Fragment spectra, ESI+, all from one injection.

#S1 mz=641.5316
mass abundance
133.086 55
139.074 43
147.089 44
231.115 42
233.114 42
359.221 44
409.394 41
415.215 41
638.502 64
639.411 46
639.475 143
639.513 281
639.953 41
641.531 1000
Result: Small ions: 133.086 C6H13O3+. Elutes at 9.4 min.

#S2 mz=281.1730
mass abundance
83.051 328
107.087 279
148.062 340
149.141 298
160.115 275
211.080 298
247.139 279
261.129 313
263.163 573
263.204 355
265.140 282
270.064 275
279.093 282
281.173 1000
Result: Ion formula C16H25O4+; adduct and structure open. This scan alone may not settle the call. Much of the strong signal is not assigned to this ion. Elutes at 4.9 min.

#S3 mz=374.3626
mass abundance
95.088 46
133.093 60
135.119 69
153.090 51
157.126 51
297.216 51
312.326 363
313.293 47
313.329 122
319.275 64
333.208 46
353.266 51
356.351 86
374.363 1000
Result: Ion formula probably C22H48NO3+. Elutes at 6.2 min.

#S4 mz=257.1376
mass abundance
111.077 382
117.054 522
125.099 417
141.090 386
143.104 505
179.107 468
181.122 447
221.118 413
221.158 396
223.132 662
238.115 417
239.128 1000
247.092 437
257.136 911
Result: Candidate ion formulas, none certain: C13H21O5+ 0.80. Top candidate: [M+H]+ of C13H20O5. Under C13H21O5+: main product ions: 239.128 C13H19O4+, 221.118 C13H17O3+, 181.122 C11H17O2+, 179.107 C11H15O2+, 141.090 C8H13O2+, 117.054 C5H9O3+. Elutes at 3.1 min.

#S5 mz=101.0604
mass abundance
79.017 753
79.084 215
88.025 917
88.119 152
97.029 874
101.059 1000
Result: Unassigned. Elutes at 1.1 min.

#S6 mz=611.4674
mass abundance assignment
99.084 77
191.117 81
203.185 78
211.136 73
285.218 78
296.220 79
370.230 74
423.362 1000 C30H47O+
424.366 381
425.377 70 C30H49O+
426.395 76
601.432 79
609.464 381
609.507 152
Result: C39H63O5+; most likely C39H62O5 as [M+H]+. No structure assigned. Likely class: Prenol lipids. This scan alone may not settle the call. Elutes at 9.1 min.

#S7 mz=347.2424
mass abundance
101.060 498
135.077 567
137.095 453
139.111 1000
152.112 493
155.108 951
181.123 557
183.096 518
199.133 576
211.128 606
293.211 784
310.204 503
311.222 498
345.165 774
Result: Ion formula probably C18H35O6+. Much of the strong signal is not assigned to this ion. Elutes at 4.5 min.

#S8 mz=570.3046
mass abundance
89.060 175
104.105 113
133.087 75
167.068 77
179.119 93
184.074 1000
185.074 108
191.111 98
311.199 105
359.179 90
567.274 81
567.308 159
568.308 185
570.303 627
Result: Small ions: 133.087 C6H13O3+, 89.060 C4H9O2+. Elutes at 3.8 min.

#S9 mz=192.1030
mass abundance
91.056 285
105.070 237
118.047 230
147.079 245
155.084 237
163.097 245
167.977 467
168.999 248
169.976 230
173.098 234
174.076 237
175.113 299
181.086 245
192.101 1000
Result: Ion formula probably C11H14NO2+. This scan alone may not settle the call. Much of the strong signal is not assigned to this ion. Elutes at 1.9 min.

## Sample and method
Listed for the study as a whole: Homo sapiens, environmental samples
Instrument: maXis
Study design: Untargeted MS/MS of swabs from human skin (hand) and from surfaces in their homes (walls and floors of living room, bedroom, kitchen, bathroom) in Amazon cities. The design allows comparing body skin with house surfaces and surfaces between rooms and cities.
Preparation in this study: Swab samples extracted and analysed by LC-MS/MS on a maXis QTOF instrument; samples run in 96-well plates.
Material: house wall surface
Study: Amazon skin and environmental samples
Keywords: Amazon, skin, environment
